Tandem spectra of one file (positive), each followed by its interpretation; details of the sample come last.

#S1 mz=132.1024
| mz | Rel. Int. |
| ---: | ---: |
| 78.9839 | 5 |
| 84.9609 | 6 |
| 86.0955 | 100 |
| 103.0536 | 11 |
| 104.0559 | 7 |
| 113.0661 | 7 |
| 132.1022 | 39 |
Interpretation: Tentatively Leucine, CC(C)CC(N)C(=O)O or a related isomer (C6H13NO2, [M+H]+). Class: Carboxylic acids and derivatives. (p = 0.60). Retention 52 s.
Annotated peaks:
- 132.1022 precursor
- 86.0955 C5H12N+ (loss of CH2O2)
Possible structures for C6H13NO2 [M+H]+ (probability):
- Leucine, CC(C)CC(N)C(=O)O (60%)
- Isoleucine, CCC(C)C(N)C(=O)O (5%)
- not listed (35%)

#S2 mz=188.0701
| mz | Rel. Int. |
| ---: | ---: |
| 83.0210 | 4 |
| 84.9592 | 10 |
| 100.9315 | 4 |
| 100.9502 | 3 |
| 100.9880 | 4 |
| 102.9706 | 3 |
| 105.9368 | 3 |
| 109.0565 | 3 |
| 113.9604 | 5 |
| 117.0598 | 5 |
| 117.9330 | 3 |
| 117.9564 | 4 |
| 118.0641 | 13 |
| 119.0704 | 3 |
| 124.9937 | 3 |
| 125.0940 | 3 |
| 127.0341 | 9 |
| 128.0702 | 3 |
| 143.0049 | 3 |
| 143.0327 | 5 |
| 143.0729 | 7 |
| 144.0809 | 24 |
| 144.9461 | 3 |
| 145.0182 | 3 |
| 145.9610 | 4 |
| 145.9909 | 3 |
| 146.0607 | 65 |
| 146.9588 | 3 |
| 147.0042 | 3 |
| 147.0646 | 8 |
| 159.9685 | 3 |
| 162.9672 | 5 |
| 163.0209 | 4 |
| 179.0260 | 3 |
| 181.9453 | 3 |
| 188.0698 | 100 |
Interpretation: Composition C11H10NO2+; not identified further. Retention 38 s.

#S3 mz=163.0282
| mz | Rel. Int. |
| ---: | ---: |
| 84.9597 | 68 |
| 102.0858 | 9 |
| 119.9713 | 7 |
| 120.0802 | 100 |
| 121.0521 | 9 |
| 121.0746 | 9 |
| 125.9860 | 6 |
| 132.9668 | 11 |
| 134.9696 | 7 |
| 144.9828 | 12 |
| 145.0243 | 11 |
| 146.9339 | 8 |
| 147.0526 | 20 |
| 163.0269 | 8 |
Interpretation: Reads as inorganic or metal-containing ion. A better scan would help confirm this. (p = 0.78). Retention 63 s.

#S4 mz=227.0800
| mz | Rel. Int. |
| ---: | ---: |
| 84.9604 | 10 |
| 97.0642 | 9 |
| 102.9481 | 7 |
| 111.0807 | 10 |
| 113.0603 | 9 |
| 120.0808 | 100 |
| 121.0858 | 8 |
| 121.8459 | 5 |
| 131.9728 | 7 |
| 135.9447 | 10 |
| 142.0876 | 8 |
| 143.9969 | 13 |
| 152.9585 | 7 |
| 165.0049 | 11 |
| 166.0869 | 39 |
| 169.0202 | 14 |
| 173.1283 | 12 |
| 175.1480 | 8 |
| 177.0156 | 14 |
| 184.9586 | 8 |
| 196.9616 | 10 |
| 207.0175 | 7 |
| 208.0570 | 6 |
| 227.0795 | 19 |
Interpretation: Low-mass fragments fit 120.0808 C8H10N+, 111.0807 C7H11O+. Possible markers: 120.0808 (phenylalanine immonium). Retention 52 s.

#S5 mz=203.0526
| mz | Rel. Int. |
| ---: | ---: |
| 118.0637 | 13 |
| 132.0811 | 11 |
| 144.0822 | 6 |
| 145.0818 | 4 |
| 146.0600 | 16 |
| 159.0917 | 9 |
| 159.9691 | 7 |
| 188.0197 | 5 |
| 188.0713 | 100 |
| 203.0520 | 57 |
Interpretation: Likely calcium adduct ion: CaC6H15N2OS+. (p = 0.57). Retention 35 s.

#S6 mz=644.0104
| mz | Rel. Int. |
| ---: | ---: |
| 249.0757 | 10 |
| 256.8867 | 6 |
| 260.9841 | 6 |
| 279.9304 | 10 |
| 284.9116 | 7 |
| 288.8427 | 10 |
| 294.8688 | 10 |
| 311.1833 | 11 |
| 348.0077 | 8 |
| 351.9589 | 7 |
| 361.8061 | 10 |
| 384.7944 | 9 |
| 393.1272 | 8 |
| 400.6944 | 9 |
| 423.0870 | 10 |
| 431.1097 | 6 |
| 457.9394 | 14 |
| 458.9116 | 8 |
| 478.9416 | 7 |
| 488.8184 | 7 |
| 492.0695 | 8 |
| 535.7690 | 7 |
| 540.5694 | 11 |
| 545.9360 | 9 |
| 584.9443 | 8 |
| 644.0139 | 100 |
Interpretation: Reads as inorganic or metal-containing ion. (p = 0.65). Retention 53 s.

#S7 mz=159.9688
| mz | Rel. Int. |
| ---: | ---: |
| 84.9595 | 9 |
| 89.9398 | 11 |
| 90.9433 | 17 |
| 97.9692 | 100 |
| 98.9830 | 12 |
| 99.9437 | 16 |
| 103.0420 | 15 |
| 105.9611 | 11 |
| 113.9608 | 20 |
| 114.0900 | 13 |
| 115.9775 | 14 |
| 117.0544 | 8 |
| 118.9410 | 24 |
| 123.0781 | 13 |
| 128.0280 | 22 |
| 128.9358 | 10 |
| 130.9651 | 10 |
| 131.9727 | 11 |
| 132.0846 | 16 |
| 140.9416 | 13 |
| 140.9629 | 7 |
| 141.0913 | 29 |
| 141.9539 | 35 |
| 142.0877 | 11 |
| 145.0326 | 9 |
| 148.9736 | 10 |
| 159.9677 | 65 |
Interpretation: Reads as inorganic or metal-containing ion. (p = 0.65). Retention 42 s.

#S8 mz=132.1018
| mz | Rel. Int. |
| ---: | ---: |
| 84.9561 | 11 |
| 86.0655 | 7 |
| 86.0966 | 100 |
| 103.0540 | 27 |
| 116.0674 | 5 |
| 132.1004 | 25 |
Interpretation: Tentatively Leucine, CC(C)CC(N)C(=O)O or a related isomer (C6H13NO2, [M+H]+). Class: Carboxylic acids and derivatives. (p = 0.59). Retention 54 s.
Annotated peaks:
- 132.1004 precursor
- 86.0966 C5H12N+ (loss of CH2O2)
Possible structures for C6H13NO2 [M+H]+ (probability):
- Leucine, CC(C)CC(N)C(=O)O (59%)
- Isoleucine, CCC(C)C(N)C(=O)O (5%)
- not listed (36%)

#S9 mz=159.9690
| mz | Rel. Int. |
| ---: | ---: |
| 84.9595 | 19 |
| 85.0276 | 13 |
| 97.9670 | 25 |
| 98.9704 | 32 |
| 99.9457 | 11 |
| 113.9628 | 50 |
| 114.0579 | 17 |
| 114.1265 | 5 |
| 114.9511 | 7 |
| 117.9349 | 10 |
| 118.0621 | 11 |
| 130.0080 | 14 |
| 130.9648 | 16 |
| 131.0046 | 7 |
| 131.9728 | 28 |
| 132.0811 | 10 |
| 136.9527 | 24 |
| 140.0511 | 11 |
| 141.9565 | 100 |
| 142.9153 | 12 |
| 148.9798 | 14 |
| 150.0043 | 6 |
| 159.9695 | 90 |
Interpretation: Reads as inorganic or metal-containing ion. (p = 0.65). Retention 48 s.

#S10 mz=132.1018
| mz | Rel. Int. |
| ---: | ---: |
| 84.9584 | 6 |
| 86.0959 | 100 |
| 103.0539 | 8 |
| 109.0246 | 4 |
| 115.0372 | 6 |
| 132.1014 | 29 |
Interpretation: Tentatively Leucine, CC(C)CC(N)C(=O)O or a related isomer (C6H13NO2, [M+H]+). A better scan would help confirm this. (p = 0.54). Retention 47 s.
Annotated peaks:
- 132.1014 precursor
- 86.0959 C5H12N+ (loss of CH2O2)
Possible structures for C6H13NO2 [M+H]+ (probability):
- Leucine, CC(C)CC(N)C(=O)O (54%)
- not listed (46%)

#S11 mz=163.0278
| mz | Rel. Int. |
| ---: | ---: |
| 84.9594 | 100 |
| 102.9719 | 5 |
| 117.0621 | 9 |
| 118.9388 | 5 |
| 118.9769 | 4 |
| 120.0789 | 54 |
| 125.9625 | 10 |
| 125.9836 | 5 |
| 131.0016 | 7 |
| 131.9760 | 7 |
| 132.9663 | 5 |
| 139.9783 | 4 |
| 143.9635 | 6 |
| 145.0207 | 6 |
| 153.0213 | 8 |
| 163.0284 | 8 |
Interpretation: Reads as inorganic or metal-containing ion. (p = 0.80). Retention 60 s.

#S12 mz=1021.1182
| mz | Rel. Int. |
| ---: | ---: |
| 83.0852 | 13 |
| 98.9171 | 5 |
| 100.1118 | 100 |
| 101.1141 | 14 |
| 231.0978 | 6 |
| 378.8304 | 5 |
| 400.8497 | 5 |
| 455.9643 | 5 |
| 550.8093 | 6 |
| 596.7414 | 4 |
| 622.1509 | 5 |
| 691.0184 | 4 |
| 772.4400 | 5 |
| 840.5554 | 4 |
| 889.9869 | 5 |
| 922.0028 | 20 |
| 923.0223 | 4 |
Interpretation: Low-mass fragments fit 100.1118 C6H14N+, 83.0852 C6H11+. Retention 52 s.

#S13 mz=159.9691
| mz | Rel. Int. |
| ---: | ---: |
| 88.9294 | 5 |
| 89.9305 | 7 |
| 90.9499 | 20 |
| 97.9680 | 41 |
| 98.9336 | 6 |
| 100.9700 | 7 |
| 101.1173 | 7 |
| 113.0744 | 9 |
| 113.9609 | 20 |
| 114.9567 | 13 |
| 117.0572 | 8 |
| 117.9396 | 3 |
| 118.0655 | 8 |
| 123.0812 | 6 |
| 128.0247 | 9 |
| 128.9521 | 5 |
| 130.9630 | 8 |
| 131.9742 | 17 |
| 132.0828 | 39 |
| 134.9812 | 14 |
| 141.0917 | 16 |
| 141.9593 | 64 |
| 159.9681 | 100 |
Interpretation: Reads as inorganic or metal-containing ion. (p = 0.65). Retention 49 s.

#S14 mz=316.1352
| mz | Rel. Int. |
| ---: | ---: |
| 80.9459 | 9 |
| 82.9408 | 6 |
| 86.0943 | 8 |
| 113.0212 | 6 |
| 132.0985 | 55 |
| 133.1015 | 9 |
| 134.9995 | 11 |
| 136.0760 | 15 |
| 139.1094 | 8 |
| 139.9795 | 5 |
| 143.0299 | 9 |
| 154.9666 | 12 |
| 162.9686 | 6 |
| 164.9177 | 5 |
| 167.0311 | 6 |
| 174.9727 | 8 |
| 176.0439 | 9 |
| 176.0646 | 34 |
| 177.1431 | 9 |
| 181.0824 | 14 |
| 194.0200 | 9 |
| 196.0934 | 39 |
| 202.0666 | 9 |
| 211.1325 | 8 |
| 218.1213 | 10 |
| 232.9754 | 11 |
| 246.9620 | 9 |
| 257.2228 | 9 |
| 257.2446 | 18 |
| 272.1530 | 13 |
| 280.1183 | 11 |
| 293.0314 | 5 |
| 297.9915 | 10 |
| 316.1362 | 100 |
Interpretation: Tentative composition C12H23NNaO7+. Another ion of the same compound would help confirm this. Retention 36 s.

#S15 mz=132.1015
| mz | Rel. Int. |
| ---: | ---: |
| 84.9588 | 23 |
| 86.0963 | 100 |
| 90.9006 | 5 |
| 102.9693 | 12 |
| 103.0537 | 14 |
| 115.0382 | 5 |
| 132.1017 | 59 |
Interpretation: Tentatively Leucine, CC(C)CC(N)C(=O)O or a related isomer (C6H13NO2, [M+H]+). Class: Carboxylic acids and derivatives. (p = 0.59). Retention 53 s.
Annotated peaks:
- 132.1017 precursor
- 86.0963 C5H12N+ (loss of CH2O2)
Possible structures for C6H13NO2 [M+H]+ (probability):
- Leucine, CC(C)CC(N)C(=O)O (59%)
- Isoleucine, CCC(C)C(N)C(=O)O (5%)
- not listed (36%)

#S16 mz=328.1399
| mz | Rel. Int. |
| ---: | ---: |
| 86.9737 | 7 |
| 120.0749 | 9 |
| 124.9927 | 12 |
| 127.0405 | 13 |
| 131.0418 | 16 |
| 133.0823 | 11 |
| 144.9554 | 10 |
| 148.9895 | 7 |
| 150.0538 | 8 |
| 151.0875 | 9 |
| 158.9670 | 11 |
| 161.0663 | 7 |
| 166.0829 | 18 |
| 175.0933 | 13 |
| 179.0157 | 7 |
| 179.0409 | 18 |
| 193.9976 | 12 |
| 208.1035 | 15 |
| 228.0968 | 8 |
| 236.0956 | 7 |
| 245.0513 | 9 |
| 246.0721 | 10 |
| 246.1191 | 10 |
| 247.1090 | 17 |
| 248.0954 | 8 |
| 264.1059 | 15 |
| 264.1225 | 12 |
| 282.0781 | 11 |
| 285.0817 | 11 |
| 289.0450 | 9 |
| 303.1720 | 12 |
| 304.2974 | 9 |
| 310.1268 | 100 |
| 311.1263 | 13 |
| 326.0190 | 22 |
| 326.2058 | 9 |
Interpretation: Composition C15H22NO7+; not identified further. A better scan would help confirm this. Retention 58 s.

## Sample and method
Sample origin: Homo sapiens
Acquired on: maXis 4G
Preparation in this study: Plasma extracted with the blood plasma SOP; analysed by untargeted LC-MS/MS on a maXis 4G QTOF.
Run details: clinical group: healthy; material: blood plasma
Title: Nobel twin study blood plasma
Tags: blood, serum, twins, NAFLD, Cirrhosis
